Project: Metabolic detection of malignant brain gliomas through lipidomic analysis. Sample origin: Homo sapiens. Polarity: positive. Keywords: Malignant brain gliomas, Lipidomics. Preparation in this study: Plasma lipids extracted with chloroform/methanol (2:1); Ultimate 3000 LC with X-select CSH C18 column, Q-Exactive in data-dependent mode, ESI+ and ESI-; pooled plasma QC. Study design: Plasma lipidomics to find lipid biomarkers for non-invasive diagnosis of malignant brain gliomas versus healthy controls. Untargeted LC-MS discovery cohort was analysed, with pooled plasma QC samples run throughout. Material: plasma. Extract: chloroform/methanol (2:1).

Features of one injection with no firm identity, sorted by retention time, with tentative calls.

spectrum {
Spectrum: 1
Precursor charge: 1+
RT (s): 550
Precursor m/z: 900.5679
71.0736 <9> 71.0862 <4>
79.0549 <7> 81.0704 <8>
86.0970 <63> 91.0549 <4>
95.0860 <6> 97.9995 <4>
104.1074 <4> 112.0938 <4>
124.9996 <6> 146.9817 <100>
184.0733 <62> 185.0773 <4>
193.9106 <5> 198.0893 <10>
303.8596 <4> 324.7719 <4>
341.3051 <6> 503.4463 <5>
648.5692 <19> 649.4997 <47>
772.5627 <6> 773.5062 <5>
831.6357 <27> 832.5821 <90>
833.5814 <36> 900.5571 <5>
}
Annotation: Small ions: 95.0860 C7H11+, 86.0970 C5H12N+, 81.0704 C6H9+, 79.0549 C6H7+.

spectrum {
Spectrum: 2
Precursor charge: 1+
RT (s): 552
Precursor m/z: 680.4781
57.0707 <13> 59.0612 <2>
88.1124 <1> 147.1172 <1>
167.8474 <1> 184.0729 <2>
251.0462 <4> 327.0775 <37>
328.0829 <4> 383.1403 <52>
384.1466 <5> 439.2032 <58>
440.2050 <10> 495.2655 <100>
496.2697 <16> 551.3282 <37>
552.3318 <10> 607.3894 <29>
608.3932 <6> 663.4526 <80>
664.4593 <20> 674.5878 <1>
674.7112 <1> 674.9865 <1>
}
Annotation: Likely Tris(2,4-di-tert-butylphenyl)phosphate, CC(C)(C)c1ccc(OP(=O)(Oc2ccc(C(C)(C)C)cc2C(C)(C)C)Oc2ccc(C(C)(C)C)cc2C(C)(C)C)c(C(C)(C)C)c1 (C42H63O4P, [M+NH4]+). Class: Organic phosphoric acids and derivatives. (p = 0.86).
Peak assignments: 57.0707: C4H9+ from *C(C)(C)C; 327.0775: C18H16O4P+; 383.1403: C22H24O4P+; 439.2032: C26H32O4P+; 495.2655: C30H40O4P+; 551.3282: C34H48O4P+; 607.3894: C38H56O4P+; 663.4526: C42H64O4P+; 664.4593: C42H65O4P+•
Chance of each structure for C42H63O4P [M+NH4]+: Tris(2,4-di-tert-butylphenyl)phosphate, CC(C)(C)c1ccc(OP(=O)(Oc2ccc(C(C)(C)C)cc2C(C)(C)C)Oc2ccc(C(C)(C)C)cc2C(C)(C)C)c(C(C)(C)C)c1: 0.86; not listed: 0.14

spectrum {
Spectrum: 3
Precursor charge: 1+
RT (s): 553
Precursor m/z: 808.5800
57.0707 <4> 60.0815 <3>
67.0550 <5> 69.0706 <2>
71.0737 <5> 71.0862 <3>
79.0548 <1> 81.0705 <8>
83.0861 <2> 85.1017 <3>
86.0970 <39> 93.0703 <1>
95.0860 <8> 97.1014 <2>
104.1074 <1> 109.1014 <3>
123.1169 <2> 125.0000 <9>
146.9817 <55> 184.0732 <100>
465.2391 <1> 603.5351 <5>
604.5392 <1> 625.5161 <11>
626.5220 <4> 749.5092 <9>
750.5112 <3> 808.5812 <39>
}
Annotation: Best ion formula, uncertain: C44H84NNaO8P+. (p = 0.52).
Peak assignments: 67.0550: C5H7+; 81.0705: C6H9+; 86.0970: C5H12N+; 95.0860: C7H11+; 146.9817: C2H5NaO4P+; 749.5092: C41H75NaO8P+; 808.5812: C44H84NNaO8P+ precursor

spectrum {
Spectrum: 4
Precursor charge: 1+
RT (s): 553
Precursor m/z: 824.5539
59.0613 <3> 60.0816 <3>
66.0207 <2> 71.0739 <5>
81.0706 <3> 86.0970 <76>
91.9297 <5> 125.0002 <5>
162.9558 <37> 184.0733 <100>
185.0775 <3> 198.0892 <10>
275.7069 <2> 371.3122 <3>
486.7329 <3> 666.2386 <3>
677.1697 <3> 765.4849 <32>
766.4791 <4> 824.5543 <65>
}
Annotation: Tentatively the lipid PC 36:2 (C44H84NO8P, [M+K]+). This ion alone may not settle the call. (p = 0.52).
Peak assignments: 86.0970: C5H12N+; 162.9558: C2H5KO4P+; 765.4849: C41H75KO8P+; 766.4791: C40H74KNO8P+; 824.5543: C44H84KNO8P+ precursor

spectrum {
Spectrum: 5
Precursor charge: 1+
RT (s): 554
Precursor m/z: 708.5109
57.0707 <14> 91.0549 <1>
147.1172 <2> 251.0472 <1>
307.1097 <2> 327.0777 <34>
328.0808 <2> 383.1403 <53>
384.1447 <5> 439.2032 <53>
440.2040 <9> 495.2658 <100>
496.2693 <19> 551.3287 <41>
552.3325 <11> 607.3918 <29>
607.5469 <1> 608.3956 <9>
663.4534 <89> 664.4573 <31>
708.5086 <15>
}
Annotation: Precursor loses C2H7N to 663.4534. Small ions: 57.0707 C4H9+.

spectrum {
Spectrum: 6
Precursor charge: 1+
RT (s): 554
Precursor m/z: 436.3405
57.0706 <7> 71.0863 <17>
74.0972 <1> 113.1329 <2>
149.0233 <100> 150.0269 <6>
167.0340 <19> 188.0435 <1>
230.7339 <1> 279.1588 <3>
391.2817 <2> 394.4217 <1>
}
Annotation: Likely formula C26H42O4 ([M+NH4]+, ion C26H46NO4+). Class: Benzene and substituted derivatives. (p = 0.93).
Peak assignments: 57.0706: C4H9+; 71.0863: C5H11+; 149.0233: C8H5O3+; 167.0340: C8H7O4+
Chance of each structure for C26H42O4 [M+NH4]+: Dinonyl phthalate, CCCCCCCCCOC(=O)c1ccccc1C(=O)OCCCCCCCCC: 0.11; Octyl decyl phthalate, CCCCCCCCCCOC(=O)c1ccccc1C(=O)OCCCCCCCC: 0.05; 1-O-heptyl 2-O-undecyl benzene-1,2-dicarboxylate, CCCCCCCCCCCOC(=O)c1ccccc1C(=O)OCCCCCCC: 0.04; bis(2-ethylheptyl) benzene-1,2-dicarboxylate, CCCCCC(CC)COC(=O)c1ccccc1C(=O)OCC(CC)CCCCC: 0.03; not listed: 0.77

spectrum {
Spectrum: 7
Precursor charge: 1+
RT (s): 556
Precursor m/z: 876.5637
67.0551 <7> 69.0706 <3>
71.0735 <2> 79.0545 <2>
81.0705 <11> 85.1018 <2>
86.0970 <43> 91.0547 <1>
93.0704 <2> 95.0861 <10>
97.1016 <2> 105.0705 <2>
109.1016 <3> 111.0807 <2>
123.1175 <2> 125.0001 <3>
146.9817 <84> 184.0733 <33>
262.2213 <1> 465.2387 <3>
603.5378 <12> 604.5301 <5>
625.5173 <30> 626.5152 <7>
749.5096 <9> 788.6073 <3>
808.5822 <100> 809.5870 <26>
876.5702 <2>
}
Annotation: Small ions: 95.0861 C7H11+, 86.0970 C5H12N+, 81.0705 C6H9+, 67.0551 C5H7+.

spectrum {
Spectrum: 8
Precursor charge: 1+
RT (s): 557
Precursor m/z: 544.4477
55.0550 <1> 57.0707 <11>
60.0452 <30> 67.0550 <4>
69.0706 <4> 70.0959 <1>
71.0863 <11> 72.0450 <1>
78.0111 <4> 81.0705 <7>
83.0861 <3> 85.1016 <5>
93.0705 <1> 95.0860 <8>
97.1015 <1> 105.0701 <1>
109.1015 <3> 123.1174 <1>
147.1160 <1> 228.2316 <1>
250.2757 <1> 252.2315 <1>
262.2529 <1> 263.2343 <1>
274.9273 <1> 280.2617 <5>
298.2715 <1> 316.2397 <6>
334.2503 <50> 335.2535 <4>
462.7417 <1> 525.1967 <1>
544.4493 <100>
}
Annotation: Small ions: 109.1015 C8H13+, 95.0860 C7H11+, 85.1016 C6H13+, 83.0861 C6H11+, 81.0705 C6H9+, 71.0863 C5H11+, 69.0706 C5H9+, 67.0550 C5H7+, 60.0452 C2H6NO+, 57.0707 C4H9+. Tentative formulas, best first: C31H63NO4P+, score 0.25.
